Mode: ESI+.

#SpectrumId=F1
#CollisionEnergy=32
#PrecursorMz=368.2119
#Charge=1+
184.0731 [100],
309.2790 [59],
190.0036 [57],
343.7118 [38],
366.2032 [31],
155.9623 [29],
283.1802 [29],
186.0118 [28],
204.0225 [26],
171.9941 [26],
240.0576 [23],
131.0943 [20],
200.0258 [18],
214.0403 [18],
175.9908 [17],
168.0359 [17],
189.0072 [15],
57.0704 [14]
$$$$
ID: By mass alone: 57.0704 C4H9+. No formula scored well. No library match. RT = 17.1 min

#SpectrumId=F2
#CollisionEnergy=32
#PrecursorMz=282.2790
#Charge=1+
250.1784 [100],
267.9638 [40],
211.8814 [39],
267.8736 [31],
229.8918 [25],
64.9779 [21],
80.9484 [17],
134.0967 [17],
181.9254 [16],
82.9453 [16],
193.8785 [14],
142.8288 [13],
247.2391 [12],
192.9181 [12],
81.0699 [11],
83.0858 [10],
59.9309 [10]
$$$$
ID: Ion formula C18H36NO+; adduct and structure open. A better scan would help confirm this. Some main peaks are unassigned, so the spectrum may be mixed. The spectrum may be mixed. RT = 17.1 min

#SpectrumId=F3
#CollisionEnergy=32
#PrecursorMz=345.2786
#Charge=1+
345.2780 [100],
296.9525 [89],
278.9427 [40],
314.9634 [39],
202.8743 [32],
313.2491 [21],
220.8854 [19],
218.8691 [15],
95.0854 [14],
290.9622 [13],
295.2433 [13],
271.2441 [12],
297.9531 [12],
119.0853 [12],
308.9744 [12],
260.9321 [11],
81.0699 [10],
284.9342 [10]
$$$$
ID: Ion formula C23H37O2+; adduct and structure open. A better scan would help confirm this. Some main peaks are unassigned, so the spectrum may be mixed. RT = 17.1 min

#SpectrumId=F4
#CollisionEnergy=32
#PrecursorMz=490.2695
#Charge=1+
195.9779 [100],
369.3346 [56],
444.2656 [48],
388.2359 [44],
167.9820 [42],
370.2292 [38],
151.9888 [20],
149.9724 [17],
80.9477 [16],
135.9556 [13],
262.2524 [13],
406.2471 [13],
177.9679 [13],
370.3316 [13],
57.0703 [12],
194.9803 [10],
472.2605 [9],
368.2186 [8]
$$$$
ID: Mass differences fit CH2O2 to 444.2656. By mass alone: 57.0703 C4H9+. No formula scored well. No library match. RT = 17.1 min

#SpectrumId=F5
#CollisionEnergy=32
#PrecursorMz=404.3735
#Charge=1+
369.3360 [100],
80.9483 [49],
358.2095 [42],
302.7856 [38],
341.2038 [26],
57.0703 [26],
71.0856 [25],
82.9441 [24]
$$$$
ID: Tentatively the lipid MG 20:0 (C23H46O4, [M+NH4]+). RT = 17.1 min

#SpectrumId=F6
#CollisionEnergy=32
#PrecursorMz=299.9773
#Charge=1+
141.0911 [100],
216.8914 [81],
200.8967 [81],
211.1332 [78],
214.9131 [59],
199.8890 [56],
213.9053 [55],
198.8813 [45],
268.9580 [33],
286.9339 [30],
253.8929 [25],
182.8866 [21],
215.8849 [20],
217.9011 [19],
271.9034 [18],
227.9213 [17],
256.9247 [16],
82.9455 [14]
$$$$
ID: Likely inorganic or metal-containing ion. (p = 0.80). RT = 17.1 min

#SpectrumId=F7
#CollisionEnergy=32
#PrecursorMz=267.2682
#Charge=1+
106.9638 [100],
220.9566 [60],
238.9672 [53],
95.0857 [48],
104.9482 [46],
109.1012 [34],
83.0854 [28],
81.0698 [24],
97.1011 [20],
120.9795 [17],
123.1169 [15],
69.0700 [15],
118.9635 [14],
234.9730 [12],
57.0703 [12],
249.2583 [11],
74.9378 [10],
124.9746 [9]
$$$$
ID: Ion formula probably C18H35O+. Some main peaks are unassigned, so the spectrum may be mixed. The spectrum may be mixed. RT = 17.1 min

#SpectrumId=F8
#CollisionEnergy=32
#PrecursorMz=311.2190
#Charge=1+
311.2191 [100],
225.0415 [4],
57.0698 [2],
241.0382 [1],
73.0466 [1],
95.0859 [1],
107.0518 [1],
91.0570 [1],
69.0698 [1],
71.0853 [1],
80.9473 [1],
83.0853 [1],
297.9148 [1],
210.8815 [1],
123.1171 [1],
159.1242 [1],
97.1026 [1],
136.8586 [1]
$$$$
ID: Likely magnesium adduct ion: MgC18H32ONa+. (p = 0.97). RT = 17.1 min

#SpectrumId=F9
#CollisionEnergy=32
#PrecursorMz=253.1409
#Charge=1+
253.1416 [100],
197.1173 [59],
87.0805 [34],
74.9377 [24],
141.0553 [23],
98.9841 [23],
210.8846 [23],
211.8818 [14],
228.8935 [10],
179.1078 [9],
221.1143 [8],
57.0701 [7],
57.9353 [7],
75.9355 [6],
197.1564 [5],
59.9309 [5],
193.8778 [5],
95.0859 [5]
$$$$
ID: Ion formula probably C12H22NaO4+. The call may need more than this one scan. (p = 0.69) The spectrum may be mixed. RT = 17.2 min.
Assigned peaks: 253.1416 = C12H22NaO4+ precursor; 221.1143 = C11H18NaO3+ (CH4O lost); 197.1173 = C11H17O3+ (CH5NaO lost); 179.1078 = C11H15O2+ (CH7NaO2 lost); 141.0553 = C7H9O3+; 95.0859 = C7H11+; 87.0805 = C5H11O+; 57.0701 = C4H9+

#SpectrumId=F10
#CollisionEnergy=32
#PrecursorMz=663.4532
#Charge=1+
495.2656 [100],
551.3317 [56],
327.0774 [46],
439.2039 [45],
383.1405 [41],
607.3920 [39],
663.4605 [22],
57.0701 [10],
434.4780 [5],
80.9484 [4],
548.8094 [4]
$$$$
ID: Likely Tris(2,4-di-tert-butylphenyl)phosphate, CC(C)(C)c1ccc(OP(=O)(Oc2ccc(C(C)(C)C)cc2C(C)(C)C)Oc2ccc(C(C)(C)C)cc2C(C)(C)C)c(C(C)(C)C)c1 or a close isomer (C42H63O4P, [M+H]+). Class: Organic phosphoric acids and derivatives. (p = 0.79). RT = 17.2 min.
Candidates for C42H63O4P [M+H]+, with the chance of each: Tris(2,4-di-tert-butylphenyl)phosphate, CC(C)(C)c1ccc(OP(=O)(Oc2ccc(C(C)(C)C)cc2C(C)(C)C)Oc2ccc(C(C)(C)C)cc2C(C)(C)C)c(C(C)(C)C)c1 (31%); tris(3,5-ditert-butylphenyl) phosphate, CC(C)(C)c1cc(OP(=O)(Oc2cc(C(C)(C)C)cc(C(C)(C)C)c2)Oc2cc(C(C)(C)C)cc(C(C)(C)C)c2)cc(C(C)(C)C)c1 (5%); tris[2-(2,4,4-trimethylpentan-2-yl)phenyl] phosphate, CC(C)(C)CC(C)(C)c1ccccc1OP(=O)(Oc1ccccc1C(C)(C)CC(C)(C)C)Oc1ccccc1C(C)(C)CC(C)(C)C (5%); other (59%)
Assigned peaks: 663.4605 = C42H64O4P+ precursor; 607.3920 = C38H56O4P+ (C4H8 lost); 495.2656 = C30H40O4P+; 439.2039 = C26H32O4P+; 383.1405 = C22H24O4P+; 327.0774 = C18H16O4P+; 57.0701 = C4H9+

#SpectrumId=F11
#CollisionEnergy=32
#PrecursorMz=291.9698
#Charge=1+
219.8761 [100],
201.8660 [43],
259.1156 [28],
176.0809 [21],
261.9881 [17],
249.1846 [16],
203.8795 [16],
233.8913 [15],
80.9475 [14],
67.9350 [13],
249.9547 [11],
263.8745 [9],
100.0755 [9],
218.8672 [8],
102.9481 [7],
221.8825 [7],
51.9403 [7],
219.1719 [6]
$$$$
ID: Likely inorganic or metal-containing ion. (p = 0.80). RT = 17.2 min

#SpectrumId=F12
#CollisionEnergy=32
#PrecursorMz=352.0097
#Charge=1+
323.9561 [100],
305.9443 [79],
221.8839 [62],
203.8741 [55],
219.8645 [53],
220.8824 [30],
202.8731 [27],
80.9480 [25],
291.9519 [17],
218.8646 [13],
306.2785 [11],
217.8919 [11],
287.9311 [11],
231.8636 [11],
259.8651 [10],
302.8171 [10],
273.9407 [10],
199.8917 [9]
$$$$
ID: Likely inorganic or metal-containing ion. (p = 0.80). RT = 17.2 min

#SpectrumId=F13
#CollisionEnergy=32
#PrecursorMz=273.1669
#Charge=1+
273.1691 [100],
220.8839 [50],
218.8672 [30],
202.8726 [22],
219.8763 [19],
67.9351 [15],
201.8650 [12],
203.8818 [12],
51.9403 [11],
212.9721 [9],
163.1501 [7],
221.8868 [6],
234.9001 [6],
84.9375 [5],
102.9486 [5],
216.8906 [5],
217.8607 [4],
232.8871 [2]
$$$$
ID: Likely inorganic or metal-containing ion. (p = 0.80) The spectrum may be mixed. RT = 17.2 min

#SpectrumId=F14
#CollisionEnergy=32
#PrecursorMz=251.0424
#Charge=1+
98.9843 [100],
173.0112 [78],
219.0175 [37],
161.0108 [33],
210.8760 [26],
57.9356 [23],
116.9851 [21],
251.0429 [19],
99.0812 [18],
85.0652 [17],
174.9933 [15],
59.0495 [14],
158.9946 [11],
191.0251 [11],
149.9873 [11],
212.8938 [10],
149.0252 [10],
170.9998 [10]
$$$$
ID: Mass differences fit CH4O to 219.0175. By mass alone: 85.0652 C5H9O+, 59.0495 C3H7O+. No formula scored well. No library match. The spectrum may be mixed. RT = 17.2 min

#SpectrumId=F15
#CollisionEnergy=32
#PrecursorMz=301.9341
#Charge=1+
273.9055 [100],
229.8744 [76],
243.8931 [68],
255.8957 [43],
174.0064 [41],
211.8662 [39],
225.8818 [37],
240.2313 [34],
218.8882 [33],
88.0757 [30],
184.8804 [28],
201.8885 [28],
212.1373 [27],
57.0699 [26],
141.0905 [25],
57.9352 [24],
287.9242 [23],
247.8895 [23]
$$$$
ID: Likely inorganic or metal-containing ion. (p = 0.80). RT = 17.2 min

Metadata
Species: Homo sapiens
MS platform: Thermo Q Exactive HF-X Orbitrap
Clinical group: low semen quality
Birth outcome: Not-live birth
Material: seminal plasma
Sample metadata: seminal quality: LSQ; chromatography: Reversed phase; Acquity UPLC HSS T3 C18 (100 x 2.1mm, 1.8um)
Data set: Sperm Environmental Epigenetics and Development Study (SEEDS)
